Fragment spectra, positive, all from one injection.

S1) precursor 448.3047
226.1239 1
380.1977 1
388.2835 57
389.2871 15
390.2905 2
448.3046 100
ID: Likely N,O,O-Triacetylsphingosine, CCCCCCCCCCCCCC=CC(OC(C)=O)C(COC(C)=O)NC(C)=O or a close isomer (C24H43NO5, [M+Na]+). Class: Carboxylic acids and derivatives. (p = 0.72). tR 4.9 min.
Peak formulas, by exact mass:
448.3046 = C24H43NNaO5+ precursor
388.2835 = C22H39NNaO3+
Chance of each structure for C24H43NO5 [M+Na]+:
N,O,O-Triacetylsphingosine, CCCCCCCCCCCCCC=CC(OC(C)=O)C(COC(C)=O)NC(C)=O, p=0.72
not listed, p=0.28

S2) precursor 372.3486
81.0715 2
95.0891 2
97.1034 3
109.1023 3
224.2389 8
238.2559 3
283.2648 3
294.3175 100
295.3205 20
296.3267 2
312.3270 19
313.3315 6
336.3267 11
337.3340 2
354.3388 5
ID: A weak lead: Cer 22:0;O2, C22H45NO3, [M+H]+. (p = 0.61). tR 5.0 min.
Peak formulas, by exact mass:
354.3388 = C22H44NO2+
312.3270 = C20H42NO+
294.3175 = C20H40N+
224.2389 = C15H30N+

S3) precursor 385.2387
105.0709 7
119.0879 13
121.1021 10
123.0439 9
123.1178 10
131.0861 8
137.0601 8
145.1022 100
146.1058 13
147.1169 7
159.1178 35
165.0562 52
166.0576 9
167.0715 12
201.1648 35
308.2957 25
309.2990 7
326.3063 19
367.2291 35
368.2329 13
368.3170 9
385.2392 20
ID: Ion formula probably C24H33O4+. (p = 0.65). tR 5.0 min.
Peak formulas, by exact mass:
385.2392 = C24H33O4+ precursor
367.2291 = C24H31O3+
201.1648 = C15H21+
167.0715 = C9H11O3+
165.0562 = C9H9O3+
159.1178 = C12H15+
147.1169 = C11H15+
145.1022 = C11H13+
137.0601 = C8H9O2+
131.0861 = C10H11+
123.1178 = C9H15+
121.1021 = C9H13+
105.0709 = C8H9+

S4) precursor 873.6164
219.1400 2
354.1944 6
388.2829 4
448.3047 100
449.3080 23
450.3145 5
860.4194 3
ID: [2M+Na]+ of C24H43NO5; a weak lead is N,O,O-Triacetylsphingosine, CCCCCCCCCCCCCC=CC(OC(C)=O)C(COC(C)=O)NC(C)=O or something close to it. This ion alone may not settle the call. (p = 0.52). tR 4.9 min.
Peak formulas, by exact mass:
354.1944 = C18H28NO6+

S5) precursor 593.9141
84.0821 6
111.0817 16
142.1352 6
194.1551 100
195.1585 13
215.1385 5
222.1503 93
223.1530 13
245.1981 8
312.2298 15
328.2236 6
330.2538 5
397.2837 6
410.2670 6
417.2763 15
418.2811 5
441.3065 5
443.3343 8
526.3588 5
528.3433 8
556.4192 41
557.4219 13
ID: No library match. Formula: undetermined. Low-mass fragments fit 111.0817 C7H11O+, 84.0821 C5H10N+. tR 5.0 min.

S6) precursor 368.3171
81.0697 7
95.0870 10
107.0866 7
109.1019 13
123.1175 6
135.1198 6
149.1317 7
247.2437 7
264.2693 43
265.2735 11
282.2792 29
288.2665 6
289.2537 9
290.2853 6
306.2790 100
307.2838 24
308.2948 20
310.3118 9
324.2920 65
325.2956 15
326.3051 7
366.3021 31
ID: The ion is C22H42NO3+. tR 4.9 min.

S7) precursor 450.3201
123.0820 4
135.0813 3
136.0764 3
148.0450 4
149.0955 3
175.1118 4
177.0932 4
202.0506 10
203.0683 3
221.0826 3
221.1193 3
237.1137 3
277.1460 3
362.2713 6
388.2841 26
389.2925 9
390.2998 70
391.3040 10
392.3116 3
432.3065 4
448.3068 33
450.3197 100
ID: Ion formula probably C24H45NNaO5+. (p = 0.81). tR 5.0 min.
Peak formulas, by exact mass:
450.3197 = C24H45NNaO5+ precursor
390.2998 = C22H41NNaO3+
388.2841 = C22H39NNaO3+
362.2713 = C22H36NO3+
237.1137 = C13H17O4+
221.1193 = C13H17O3+
177.0932 = C11H13O2+
149.0955 = C8H14NaO+
136.0764 = C8H10NO+
135.0813 = C9H11O+
123.0820 = C8H11O+

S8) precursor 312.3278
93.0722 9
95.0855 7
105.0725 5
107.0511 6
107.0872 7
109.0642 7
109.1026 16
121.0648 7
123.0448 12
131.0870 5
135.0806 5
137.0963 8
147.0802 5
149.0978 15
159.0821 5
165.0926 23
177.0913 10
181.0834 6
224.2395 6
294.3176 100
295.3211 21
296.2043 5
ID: Likely formula C20H41NO ([M+H]+, ion C20H42NO+). (p = 0.75). tR 4.9 min.
Peak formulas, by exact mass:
294.3176 = C20H40N+
224.2395 = C15H30N+
109.1026 = C8H13+
107.0872 = C8H11+
95.0855 = C7H11+

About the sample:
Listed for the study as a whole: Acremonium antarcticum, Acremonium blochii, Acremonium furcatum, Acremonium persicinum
Acquired on: impact HD
Preparation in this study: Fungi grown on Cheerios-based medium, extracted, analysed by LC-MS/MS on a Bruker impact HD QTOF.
Medium: Cheerios-based medium
Method: LC-MS/MS, Bruker impact HD
Title: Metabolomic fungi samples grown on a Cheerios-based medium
